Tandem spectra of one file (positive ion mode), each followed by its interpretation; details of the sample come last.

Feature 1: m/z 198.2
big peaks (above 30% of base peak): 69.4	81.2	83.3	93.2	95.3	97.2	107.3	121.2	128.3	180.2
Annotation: Tentative composition C12H24NO+. This spectrum alone may not be enough to confirm it. Observed at 15.4 min. Energy setting: 35.

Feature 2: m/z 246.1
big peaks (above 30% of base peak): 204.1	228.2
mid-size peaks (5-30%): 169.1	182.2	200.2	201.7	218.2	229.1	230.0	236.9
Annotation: Tentative composition C13H16N3O2+. This spectrum alone may not be enough to confirm it. Observed at 16.5 min. Energy setting: 35.

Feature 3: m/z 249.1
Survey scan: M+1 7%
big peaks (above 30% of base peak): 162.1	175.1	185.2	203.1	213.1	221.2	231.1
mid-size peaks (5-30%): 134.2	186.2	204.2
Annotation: Tentative composition C12H13N2O4+. This spectrum alone may not be enough to confirm it. Observed at 17.2 min. Energy setting: 35.

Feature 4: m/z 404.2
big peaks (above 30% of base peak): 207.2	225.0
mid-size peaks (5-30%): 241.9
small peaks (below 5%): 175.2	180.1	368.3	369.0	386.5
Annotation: Tentative composition C19H34NO8+. This spectrum alone may not be enough to confirm it. The spectrum may be mixed. Observed at 18.3 min. Energy setting: 35.

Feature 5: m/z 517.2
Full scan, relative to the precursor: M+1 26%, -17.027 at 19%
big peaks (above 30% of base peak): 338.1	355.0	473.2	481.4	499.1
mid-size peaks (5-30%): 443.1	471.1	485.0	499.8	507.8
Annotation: Tentative composition C22H33N2O12+. This spectrum alone may not be enough to confirm it. Observed at 18.6 min. Energy setting: 35.

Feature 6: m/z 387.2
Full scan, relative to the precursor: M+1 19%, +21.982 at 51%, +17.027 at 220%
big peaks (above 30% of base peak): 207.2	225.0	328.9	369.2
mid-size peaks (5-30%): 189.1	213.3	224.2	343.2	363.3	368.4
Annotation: Tentative composition C19H31O8+. This spectrum alone may not be enough to confirm it. Observed at 18.7 min. Energy setting: 35.

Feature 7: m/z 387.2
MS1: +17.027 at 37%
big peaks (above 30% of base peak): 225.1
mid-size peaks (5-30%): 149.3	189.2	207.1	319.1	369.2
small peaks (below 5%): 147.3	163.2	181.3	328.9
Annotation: Tentative composition C19H31O8+. This spectrum alone may not be enough to confirm it. Observed at 19.1 min. Energy setting: 35.

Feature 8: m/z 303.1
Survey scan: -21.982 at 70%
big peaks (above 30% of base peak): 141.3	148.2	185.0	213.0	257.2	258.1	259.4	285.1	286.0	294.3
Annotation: Tentative composition C12H24NaO7+. This spectrum alone may not be enough to confirm it. Observed at 19.1 min. Energy setting: 35.

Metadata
Species named by the depositors: Arabidopsis thaliana
Acquired on: LTQ-FT (Thermo Fisher Scientific)
Sample: tissue: leaf; organism: Arabidopsis thaliana; isolate: KDRI2022_SE20_AT0001; genotype: wild-type
Dataset: Arabidopsis thaliana leaf metabolite analysis for a software test
Repository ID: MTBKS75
